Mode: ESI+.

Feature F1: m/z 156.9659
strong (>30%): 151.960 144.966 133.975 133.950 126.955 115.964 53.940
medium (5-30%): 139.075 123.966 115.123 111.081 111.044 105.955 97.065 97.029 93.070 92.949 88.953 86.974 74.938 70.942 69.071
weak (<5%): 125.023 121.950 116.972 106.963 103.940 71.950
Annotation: Likely inorganic or metal-containing ion. Confidence 0.80. tR 2.0 min.

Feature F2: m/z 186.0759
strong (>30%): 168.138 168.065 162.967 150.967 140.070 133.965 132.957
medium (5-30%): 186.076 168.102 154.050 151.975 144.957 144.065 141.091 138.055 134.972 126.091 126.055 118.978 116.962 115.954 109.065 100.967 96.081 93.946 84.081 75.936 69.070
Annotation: C8H12NO4+; most likely C8H11NO4 as [M+H]+. No structure assigned. Much of the strong signal is not assigned to this ion. tR 1.9 min.

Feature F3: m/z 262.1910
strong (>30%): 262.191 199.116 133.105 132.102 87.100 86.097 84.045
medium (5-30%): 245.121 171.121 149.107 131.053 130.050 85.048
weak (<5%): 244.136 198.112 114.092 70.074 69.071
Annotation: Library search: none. No confident formula. Low-mass fragments fit 149.107 C9H13N2+, 86.097 C5H12N+, 84.045 C4H6NO+. Possible markers: 86.097 (leucine or isoleucine immonium), 84.045 (glutamate or glutamine fragment). tR 2.1 min.

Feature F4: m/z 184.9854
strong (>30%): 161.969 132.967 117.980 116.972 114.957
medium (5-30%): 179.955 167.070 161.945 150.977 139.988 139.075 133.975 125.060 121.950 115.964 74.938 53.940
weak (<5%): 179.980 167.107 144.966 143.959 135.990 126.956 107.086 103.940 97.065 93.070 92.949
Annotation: Likely inorganic or metal-containing ion. Confidence 0.80. tR 2.1 min.

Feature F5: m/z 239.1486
strong (>30%): 133.086 [C6H13O3+] 89.060 [C4H9O2+]
medium (5-30%): 239.149 [C10H23O6+ precursor] 215.919
weak (<5%): 195.122 177.112 151.096 107.071 87.044 55.935
Annotation: [M+H]+ of C10H22O6, probably pentaethylene glycol, OCCOCCOCCOCCOCCO. Likely class: Organooxygen compounds. Confidence 0.89. tR 1.9 min.
Possible structures for C10H22O6 [M+H]+ (probability): pentaethylene glycol, OCCOCCOCCOCCOCCO 89%; none of these 11%

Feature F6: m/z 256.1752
strong (>30%): 239.149 [C10H23O6+ loss of NH3] 133.086 [C6H13O3+] 89.060 [C4H9O2+]
medium (5-30%): 256.173 [C10H26NO6+ precursor] 238.143 238.107 214.922 213.923 196.096 195.122 [C8H19O5+ loss of C2H7NO] 177.112 [C8H17O4+ loss of C2H9NO2] 151.096 [C6H15O4+] 69.891
weak (<5%): 238.118 231.933 224.091 198.112 194.117 168.102 164.070 157.133 150.091 126.055 108.081 86.097 73.065 70.066 55.935
Annotation: [M+NH4]+ of C10H22O6, probably pentaethylene glycol, OCCOCCOCCOCCOCCO. Likely class: Organooxygen compounds. Confidence 0.89. tR 2.0 min.
Possible structures for C10H22O6 [M+NH4]+ (probability): pentaethylene glycol, OCCOCCOCCOCCOCCO 89%; none of these 11%

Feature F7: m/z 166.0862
strong (>30%): 166.086 [C9H12NO2+ precursor] 142.967 138.091 [C8H12NO+ loss of CO] 120.081 [C8H10N+ loss of CH2O2]
medium (5-30%): 148.112 138.055 [C7H8NO2+ loss of C2H4]
weak (<5%): 148.075 133.975 123.081 121.973 119.951 115.964 107.049 83.930 67.055 [C5H7+ loss of C4H5NO2] 59.050
Annotation: The ion is C9H12NO2+. Confidence 1.00. tR 1.8 min.

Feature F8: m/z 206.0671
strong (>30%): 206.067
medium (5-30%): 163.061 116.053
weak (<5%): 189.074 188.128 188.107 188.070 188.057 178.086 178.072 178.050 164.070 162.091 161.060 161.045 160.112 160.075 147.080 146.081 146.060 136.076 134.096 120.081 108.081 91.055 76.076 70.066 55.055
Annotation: Tentative composition C8H8N5O2+. The call may need more than this one scan. tR 1.8 min.

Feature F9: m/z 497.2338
strong (>30%): 497.233 [C20H37N2O12+ precursor] 335.181 [C14H27N2O7+] 86.097 [C5H12N+]
medium (5-30%): 405.186 [C17H29N2O9+ loss of C3H8O3] 318.154 [C14H24NO7+] 317.170 [C14H25N2O6+] 272.149 [C13H22NO5+] 206.138 [C9H20NO4+] 204.086 [C8H14NO5+] 198.112 [C10H16NO3+] 188.128 [C9H18NO3+] 132.102 [C6H14NO2+] 103.039 [C4H7O3+] 84.045 [C4H6NO+]
weak (<5%): 479.223 [C20H35N2O11+ loss of H2O] 413.191 377.192 243.134 [C11H19N2O4+] 186.076 170.117 152.107 [C9H14NO+] 130.050 97.029 [C5H5O2+] 91.039 [C3H7O3+] 85.029 [C4H5O2+] 72.081 61.029
Annotation: C20H37N2O12+; most likely C20H36N2O12 as [M+H]+. No structure assigned. Confidence 0.87. tR 1.9 min.

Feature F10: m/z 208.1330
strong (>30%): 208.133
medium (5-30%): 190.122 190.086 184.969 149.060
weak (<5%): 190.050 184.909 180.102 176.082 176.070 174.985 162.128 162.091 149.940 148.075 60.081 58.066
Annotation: The ion is C12H18NO2+. A better scan would help confirm this. tR 2.0 min.

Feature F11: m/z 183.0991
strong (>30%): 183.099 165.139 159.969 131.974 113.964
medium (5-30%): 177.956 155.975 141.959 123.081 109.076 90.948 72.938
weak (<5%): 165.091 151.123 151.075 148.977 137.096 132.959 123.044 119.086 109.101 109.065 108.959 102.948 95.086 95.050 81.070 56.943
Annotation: Tentative composition C6H11N6O+. The call may need more than this one scan. Much of the strong signal is not assigned to this ion. tR 2.1 min.

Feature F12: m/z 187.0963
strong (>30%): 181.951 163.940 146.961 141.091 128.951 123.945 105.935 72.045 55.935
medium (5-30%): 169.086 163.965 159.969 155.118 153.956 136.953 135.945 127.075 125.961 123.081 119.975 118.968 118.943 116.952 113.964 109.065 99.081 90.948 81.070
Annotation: Likely inorganic or metal-containing ion. Confidence 0.80. tR 2.0 min.

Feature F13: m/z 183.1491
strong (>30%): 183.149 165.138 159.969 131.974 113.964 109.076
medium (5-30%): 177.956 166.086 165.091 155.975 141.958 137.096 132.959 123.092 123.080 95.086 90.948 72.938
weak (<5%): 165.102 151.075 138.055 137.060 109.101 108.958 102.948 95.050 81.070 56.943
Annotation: Tentative composition C10H19N2O+. Much of the strong signal is not assigned to this ion. tR 1.9 min.

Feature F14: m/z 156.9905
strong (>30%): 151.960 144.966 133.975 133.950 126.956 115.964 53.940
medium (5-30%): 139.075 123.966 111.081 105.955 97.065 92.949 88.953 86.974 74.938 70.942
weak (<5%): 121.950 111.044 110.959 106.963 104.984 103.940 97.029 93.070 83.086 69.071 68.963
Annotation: Likely inorganic or metal-containing ion. Confidence 0.80. tR 2.2 min.

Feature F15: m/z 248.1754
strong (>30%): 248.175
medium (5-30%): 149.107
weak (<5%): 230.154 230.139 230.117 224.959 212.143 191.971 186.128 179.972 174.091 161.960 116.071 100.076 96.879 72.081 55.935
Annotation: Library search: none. Tentative formulas, best first: C14H22N3O+, score 0.28. Low-mass fragments fit 149.107 C9H13N2+, 100.076 C5H10NO+, 72.081 C4H10N+. tR 1.9 min.

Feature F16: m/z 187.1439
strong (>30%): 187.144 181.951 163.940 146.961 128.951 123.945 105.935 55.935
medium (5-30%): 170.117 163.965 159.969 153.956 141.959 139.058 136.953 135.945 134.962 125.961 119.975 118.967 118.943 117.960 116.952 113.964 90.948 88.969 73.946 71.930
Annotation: Likely inorganic or metal-containing ion. Confidence 0.80. tR 2.2 min.

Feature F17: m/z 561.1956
strong (>30%): 335.181 [C14H27N2O7+] 206.138 [C9H20NO4+] 86.097 [C5H12N+]
medium (5-30%): 561.195 [C20H37N2O14S+ precursor] 318.155 [C14H24NO7+] 317.170 [C14H25N2O6+] 254.138 [C13H20NO4+] 243.133 [C11H19N2O4+] 188.128 [C9H18NO3+] 103.039 [C4H7O3+]
weak (<5%): 543.186 272.149 198.112 [C10H16NO3+] 84.045
Annotation: Tentative composition C20H37N2O14S+. Confidence 0.65. tR 1.9 min.

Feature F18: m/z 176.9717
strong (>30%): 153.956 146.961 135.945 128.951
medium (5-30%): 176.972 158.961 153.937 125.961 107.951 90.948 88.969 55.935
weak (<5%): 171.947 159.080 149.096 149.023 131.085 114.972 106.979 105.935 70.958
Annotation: Likely inorganic or metal-containing ion. Confidence 0.80. tR 2.1 min.

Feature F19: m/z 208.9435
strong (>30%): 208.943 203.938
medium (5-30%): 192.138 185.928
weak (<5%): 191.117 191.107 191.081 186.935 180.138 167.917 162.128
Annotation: Likely inorganic or metal-containing ion. Confidence 0.80. tR 1.9 min.

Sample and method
Source given for the study: environmental samples
Preparation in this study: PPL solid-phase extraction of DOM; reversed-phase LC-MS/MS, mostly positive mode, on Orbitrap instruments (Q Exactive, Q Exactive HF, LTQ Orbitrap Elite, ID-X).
Material: algae extract
Extract: PPL solid-phase extraction
Method: laboratory 9
Project: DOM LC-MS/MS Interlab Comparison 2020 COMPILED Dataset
